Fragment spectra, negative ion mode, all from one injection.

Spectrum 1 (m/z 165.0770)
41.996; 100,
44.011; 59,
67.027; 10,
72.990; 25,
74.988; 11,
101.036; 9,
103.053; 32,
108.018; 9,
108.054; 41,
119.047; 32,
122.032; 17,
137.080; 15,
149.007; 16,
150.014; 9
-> Mass differences fit CO to 137.080. Low-mass fragments fit 108.018 C4H2N3O-.

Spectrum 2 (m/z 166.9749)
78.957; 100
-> Ion C3H4O6P-, likely [M-H]- of C3H5O6P; structure open.
Ranked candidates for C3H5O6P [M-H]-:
- Phosphoenolpyruvate, C=C(OP(=O)(O)O)C(=O)O: 21%
- phosphono prop-2-eneperoxoate, C=CC(=O)OOP(=O)(O)O: 5%
- phosphono 2-oxopropanoate, CC(=O)C(=O)OP(=O)(O)O: 5%
- something else: 69%
Assigned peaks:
- 78.957 O3P-

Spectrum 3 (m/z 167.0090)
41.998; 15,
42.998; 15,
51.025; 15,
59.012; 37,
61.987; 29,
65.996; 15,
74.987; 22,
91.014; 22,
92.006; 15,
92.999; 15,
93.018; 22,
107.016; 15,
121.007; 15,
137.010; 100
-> Tentative composition C6H3N2O4-. Some main peaks are unassigned, so the spectrum may be mixed.

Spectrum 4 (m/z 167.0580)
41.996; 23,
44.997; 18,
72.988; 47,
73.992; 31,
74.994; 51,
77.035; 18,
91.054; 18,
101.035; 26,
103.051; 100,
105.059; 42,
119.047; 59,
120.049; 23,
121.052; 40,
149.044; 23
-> Mass differences fit CH2O2 to 121.052. Low-mass fragments fit 91.054 C7H7-.

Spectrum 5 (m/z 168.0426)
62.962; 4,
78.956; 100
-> Ion C4H11NO4P-, likely [M-H]- of C4H12NO4P; structure open. Some main peaks are unassigned, so the spectrum may be mixed.

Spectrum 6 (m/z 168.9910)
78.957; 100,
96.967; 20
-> Tentatively Glyceraldehyde 3-phosphate, O=CC(O)COP(=O)(O)O (C3H7O6P, [M-H]-).
Ranked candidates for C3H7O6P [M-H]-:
- Glyceraldehyde 3-phosphate, O=CC(O)COP(=O)(O)O: 51%
- 2-phosphonooxypropanoic acid, CC(OP(=O)(O)O)C(=O)O: 5%
- Glyceraldehyde 2-Phosphate, O=CC(CO)OP(=O)(O)O: 3%
- something else: 41%
Assigned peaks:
- 78.957 O3P-

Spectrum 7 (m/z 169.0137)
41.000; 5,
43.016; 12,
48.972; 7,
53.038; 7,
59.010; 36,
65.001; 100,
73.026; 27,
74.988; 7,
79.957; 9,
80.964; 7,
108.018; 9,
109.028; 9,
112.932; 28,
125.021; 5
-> Ion C7H5O5-, likely [M-H]- of C7H6O5; structure open. Some main peaks are unassigned, so the spectrum may be mixed.

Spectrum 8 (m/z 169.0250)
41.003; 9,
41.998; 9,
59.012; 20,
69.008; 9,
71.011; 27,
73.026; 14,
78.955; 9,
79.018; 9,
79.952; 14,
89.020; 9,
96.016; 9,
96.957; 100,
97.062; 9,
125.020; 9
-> Low-mass fragments fit 79.018 C5H3O-, 69.008 C2HN2O-, 59.012 C2H3O2-, 41.003 C2HO-.

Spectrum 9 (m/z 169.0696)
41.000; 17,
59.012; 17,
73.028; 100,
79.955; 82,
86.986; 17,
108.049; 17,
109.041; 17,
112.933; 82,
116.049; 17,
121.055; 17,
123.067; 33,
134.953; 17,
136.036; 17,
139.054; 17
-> No annotation.

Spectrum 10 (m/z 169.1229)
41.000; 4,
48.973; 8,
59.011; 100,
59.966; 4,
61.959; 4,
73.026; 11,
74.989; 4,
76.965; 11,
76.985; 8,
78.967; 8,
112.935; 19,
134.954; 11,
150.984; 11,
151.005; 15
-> Ion C10H17O2-, likely [M-H]- of C10H18O2; structure open. Some main peaks are unassigned, so the spectrum may be mixed.

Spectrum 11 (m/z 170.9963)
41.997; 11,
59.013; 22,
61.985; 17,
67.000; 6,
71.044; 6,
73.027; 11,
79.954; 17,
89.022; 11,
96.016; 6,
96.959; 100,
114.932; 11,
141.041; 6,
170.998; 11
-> Ranked ion formulas (unconfirmed): C3H7O6S-, score 0.08. Mass differences fit C4H8 to 114.932. Low-mass fragments fit 59.013 C2H3O2-.

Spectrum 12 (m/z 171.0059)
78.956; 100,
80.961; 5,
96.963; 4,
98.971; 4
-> Tentative composition C3H8O6P-. Some main peaks are unassigned, so the spectrum may be mixed.

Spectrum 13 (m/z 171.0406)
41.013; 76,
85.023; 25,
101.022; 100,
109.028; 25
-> Tentative composition C6H7N2O4-.
Ranked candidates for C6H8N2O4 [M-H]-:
- hydantoin-5-propionic acid, O=C(O)CCC1NC(=O)NC1=O: 11%
- something else: 89%
Assigned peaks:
- 101.022 C4H5O3-

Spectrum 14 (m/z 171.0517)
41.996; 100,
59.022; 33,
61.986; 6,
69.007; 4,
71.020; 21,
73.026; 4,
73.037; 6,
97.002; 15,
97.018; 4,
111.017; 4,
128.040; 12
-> Tentative composition C5H7N4O3-. Some main peaks are unassigned, so the spectrum may be mixed.

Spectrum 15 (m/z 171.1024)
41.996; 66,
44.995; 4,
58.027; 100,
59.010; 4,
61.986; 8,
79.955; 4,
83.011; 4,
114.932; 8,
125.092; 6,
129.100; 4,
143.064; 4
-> Tentative composition C9H15O3-. The call may need more than this one scan. Some main peaks are unassigned, so the spectrum may be mixed.

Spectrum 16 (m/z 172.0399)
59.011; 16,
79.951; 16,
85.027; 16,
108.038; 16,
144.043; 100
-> Ion C10H6NO2-, likely [M-H]- of C10H7NO2; structure open.
Assigned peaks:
- 144.043 C9H6NO-

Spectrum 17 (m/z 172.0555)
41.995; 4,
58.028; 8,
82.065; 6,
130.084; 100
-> Low-mass fragments fit 82.065 C5H8N-, 58.028 C2H4NO-.

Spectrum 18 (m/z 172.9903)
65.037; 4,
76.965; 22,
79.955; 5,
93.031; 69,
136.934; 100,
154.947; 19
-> Tentative composition C6H5O4S-. Some main peaks are unassigned, so the spectrum may be mixed.

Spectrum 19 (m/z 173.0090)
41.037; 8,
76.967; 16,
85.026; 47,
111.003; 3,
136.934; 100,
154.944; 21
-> Likely inorganic or metal-containing ion.

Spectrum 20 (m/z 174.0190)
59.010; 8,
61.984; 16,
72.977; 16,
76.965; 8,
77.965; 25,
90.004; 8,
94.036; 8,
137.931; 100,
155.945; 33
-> Likely inorganic or metal-containing ion.

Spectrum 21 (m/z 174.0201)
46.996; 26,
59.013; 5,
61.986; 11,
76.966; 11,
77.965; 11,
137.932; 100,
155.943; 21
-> Likely inorganic or metal-containing ion.

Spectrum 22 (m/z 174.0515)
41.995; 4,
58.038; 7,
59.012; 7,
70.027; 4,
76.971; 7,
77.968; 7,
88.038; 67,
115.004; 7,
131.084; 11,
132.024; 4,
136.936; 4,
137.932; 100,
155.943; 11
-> The ion is C5H8N3O4-. Some main peaks are unassigned, so the spectrum may be mixed.

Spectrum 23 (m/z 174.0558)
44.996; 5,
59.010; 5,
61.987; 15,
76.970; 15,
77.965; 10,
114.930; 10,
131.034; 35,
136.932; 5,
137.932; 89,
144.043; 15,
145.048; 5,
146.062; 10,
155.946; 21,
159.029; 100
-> The ion is C10H8NO2-. Some main peaks are unassigned, so the spectrum may be mixed.

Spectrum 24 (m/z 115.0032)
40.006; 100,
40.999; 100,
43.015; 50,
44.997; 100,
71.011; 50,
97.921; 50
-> Ion C4H3O4-, likely [M-H]- of C4H4O4; structure open. Some main peaks are unassigned, so the spectrum may be mixed.

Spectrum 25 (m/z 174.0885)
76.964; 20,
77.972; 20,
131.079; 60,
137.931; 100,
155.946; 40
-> Tentative composition C6H12N3O3-. Some main peaks are unassigned, so the spectrum may be mixed.

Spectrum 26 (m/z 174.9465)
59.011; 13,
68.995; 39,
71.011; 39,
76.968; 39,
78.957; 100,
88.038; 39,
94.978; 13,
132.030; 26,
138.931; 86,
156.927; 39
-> Mass differences fit HPO3 to 94.978, H3PO4 to 76.968.

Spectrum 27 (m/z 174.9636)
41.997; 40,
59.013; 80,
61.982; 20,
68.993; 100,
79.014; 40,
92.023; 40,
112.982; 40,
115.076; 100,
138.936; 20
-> Unassigned.

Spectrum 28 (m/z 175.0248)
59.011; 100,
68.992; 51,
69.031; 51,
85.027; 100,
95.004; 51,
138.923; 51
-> Ion C6H7O6-, likely [M-H]- of C6H8O6; structure open. Some main peaks are unassigned, so the spectrum may be mixed.

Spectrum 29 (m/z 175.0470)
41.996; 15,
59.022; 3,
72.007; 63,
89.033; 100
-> Tentatively Allantoic acid, NC(=O)NC(NC(N)=O)C(=O)O (C4H8N4O4, [M-H]-). Class: Carboxylic acids and derivatives.
Ranked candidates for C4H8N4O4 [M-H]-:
- Allantoic acid, NC(=O)NC(NC(N)=O)C(=O)O: 63%
- 2,2-bis(2-formylhydrazinyl)acetic acid, O=CNNC(NNC=O)C(=O)O: 3%
- something else: 34%
Assigned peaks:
- 89.033 C2H5N2O2-
- 72.007 C2H2NO2-
